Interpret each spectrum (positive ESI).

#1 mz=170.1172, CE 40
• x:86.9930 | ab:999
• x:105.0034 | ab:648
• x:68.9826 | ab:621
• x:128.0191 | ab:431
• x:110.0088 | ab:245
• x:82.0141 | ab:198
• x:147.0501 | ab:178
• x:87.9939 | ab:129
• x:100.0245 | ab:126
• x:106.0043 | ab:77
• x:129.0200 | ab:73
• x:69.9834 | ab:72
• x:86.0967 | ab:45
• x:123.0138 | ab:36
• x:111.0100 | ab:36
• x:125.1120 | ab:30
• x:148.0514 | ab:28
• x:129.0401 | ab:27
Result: Composition C9H16NO2+; not identified further. May be an in-source fragment. Some main peaks are unassigned, so the spectrum may be mixed. The spectrum may be mixed. RT = 5.9 min

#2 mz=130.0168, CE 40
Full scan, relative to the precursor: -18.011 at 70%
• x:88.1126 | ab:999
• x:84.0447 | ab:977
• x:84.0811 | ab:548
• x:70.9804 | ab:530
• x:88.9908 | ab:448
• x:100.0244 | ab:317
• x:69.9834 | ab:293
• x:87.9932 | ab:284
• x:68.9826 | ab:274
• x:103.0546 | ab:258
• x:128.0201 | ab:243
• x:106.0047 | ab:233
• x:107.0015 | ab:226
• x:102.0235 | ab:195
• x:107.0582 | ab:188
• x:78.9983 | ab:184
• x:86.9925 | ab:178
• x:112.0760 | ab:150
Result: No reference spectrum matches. Formula: undetermined. RT = 4.8 min

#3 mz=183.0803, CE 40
• x:105.0336 | ab:999 | ion:C7H5O+ benzoyl
• x:113.9638 | ab:242
• x:183.0799 | ab:208 | ion:precursor
• x:100.0246 | ab:144
• x:82.0140 | ab:120
• x:117.0398 | ab:91
• x:141.9582 | ab:81
• x:77.0390 | ab:67 | ion:C6H5+ phenyl
• x:58.9984 | ab:67
• x:106.0373 | ab:65
• x:56.9427 | ab:65
• x:97.9690 | ab:64
• x:119.9874 | ab:59
• x:119.0554 | ab:50
• x:140.0554 | ab:49
• x:95.0492 | ab:47 | ion:C6H7O+
• x:99.0294 | ab:40
• x:72.9374 | ab:37
Result: [M+H]+ of C13H10O, probably Benzophenone, O=C(c1ccccc1)c1ccccc1. Class: Benzene and substituted derivatives. The spectrum may be mixed. RT = 4.8 min.
Possible structures for C13H10O [M+H]+ (probability): Benzophenone, O=C(c1ccccc1)c1ccccc1 (0.78); something else (0.22)

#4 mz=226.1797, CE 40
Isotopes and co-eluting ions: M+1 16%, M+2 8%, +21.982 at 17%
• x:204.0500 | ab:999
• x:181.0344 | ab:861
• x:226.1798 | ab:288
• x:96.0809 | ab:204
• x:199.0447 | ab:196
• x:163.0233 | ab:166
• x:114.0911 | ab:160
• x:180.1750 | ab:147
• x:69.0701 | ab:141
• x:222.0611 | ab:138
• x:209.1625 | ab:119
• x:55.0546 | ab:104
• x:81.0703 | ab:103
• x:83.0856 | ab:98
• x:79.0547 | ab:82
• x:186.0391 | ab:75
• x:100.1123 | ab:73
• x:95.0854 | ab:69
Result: Composition C13H24NO2+; not identified further. Another ion of the same compound would help confirm this. Some main peaks are unassigned, so the spectrum may be mixed. RT = 6.0 min

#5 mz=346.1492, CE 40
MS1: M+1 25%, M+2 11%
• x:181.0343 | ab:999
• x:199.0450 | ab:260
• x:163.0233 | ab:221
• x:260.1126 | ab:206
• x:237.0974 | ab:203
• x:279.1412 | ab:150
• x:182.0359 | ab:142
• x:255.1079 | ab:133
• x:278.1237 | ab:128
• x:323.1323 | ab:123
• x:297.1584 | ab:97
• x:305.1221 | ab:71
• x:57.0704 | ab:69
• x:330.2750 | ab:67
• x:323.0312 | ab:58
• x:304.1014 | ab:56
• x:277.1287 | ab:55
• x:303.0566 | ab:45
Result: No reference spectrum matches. Formula candidates: C15H24NO8+ (score 0.82, explains 70%). If right, neutral C15H20O8, [M+NH4]+. Assuming C15H24NO8+: peaks explained: 278.1237 C11H20NO7+, 277.1287 C12H21O7+, 260.1126 C11H18NO6+, 255.1079 C9H19O8+, 237.0974 C9H17O7+, 199.0450 C5H11O8+, 181.0343 C5H9O7+, 163.0233 C5H7O6+, 57.0704 C4H9+. RT = 6.0 min

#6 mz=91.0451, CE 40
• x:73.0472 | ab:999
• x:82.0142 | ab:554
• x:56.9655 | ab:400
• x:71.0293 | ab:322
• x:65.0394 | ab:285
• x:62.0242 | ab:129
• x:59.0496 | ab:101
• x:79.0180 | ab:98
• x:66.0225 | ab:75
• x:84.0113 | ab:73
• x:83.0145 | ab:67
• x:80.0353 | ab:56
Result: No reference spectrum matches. Formula: undetermined. The spectrum may be mixed. RT = 5.1 min

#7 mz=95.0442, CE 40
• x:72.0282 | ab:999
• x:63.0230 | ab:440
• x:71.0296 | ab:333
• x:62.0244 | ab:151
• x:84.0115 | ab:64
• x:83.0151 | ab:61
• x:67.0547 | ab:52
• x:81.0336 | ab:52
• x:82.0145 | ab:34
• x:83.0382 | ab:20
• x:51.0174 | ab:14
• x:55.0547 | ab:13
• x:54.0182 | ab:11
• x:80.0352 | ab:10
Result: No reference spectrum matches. Formula: undetermined. The spectrum may be mixed. RT = 4.6 min

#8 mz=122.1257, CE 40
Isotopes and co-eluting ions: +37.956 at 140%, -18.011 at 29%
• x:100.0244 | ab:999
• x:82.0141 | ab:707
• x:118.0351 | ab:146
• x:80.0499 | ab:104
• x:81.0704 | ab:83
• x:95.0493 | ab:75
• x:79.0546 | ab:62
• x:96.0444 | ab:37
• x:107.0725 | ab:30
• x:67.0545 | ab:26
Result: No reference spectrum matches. Formula: undetermined. RT = 4.5 min

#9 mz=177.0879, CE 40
• x:177.0887 | ab:999 | ion:precursor
• x:69.0451 | ab:380 | ion:C3H5N2+
• x:96.0559 | ab:108 | ion:C4H6N3+
• x:117.9907 | ab:68
• x:76.9644 | ab:65
• x:80.0245 | ab:59 | ion:C3H2N3+
• x:55.0296 | ab:52 | ion:C2H3N2+
• x:59.0497 | ab:52
• x:149.0243 | ab:46
• x:131.0857 | ab:38
• x:91.0542 | ab:38
• x:123.0670 | ab:33 | ion:C5H7N4+
• x:148.0618 | ab:32 | ion:C6H6N5+
• x:99.9799 | ab:31
• x:94.0397 | ab:31 | ion:C4H4N3+
• x:82.0400 | ab:30 | ion:C3H4N3+
• x:159.0803 | ab:28
• x:136.0009 | ab:25
Result: Ion C7H9N6+, likely [M+H]+ of C7H8N6; structure open. A better scan would help confirm this. RT = 6.0 min

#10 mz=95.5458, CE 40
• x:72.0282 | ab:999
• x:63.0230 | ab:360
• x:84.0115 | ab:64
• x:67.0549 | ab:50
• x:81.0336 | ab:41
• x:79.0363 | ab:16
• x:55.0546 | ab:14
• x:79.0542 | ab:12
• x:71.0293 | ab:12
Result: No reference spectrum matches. Formula: undetermined. The spectrum may be mixed. RT = 4.6 min

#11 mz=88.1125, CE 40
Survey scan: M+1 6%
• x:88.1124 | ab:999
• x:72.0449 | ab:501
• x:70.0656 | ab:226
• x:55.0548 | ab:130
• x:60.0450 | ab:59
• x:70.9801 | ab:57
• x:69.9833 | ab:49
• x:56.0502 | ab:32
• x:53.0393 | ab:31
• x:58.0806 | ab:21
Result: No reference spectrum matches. Formula: undetermined. RT = 5.3 min

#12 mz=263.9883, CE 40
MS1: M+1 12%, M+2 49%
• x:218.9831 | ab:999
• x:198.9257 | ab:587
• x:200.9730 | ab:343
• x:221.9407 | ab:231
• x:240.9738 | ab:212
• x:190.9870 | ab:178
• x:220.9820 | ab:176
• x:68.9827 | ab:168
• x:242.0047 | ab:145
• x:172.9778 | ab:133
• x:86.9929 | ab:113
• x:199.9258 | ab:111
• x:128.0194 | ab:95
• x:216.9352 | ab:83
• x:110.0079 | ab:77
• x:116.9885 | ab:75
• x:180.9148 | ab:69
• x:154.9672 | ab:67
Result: Likely inorganic or metal-containing ion. RT = 4.9 min

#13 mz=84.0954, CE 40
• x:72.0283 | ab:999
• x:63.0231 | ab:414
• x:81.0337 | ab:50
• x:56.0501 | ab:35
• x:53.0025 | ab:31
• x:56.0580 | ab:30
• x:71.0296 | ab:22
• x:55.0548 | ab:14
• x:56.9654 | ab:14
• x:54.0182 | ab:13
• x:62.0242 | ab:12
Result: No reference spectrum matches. Formula: undetermined. The spectrum may be mixed. RT = 5.5 min

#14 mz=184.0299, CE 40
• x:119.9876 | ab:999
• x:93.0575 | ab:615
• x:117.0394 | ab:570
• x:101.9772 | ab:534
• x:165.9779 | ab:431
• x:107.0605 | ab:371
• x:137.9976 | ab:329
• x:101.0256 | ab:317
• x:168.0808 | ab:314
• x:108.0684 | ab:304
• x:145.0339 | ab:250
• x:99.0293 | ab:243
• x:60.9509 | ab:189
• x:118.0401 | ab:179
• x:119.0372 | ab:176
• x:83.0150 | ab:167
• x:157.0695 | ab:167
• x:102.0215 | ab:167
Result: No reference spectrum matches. Formula: undetermined. Small ions: 107.0605 C6H7N2+. The spectrum may be mixed. RT = 5.9 min

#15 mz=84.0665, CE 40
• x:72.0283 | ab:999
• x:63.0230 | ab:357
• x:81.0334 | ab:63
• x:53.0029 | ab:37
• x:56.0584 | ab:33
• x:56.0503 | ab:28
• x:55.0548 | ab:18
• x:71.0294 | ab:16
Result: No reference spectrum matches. Formula: undetermined. The spectrum may be mixed. RT = 4.9 min

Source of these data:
Sample origin: Homo sapiens
Mass spectrometer: Thermo Q Exactive HF-X Orbitrap
Sample: method: positive ion mode; strain: SNU-668 Erastin-resistant; material: gastric cancer cells; genotype: ESRP1 knockdown (shRNA); sample source: siESRP1_1; chromatography: Reversed phase; ACQUITY UPLC HSS T3 (100 x 2.1 mm, 1.8 µm)
Study: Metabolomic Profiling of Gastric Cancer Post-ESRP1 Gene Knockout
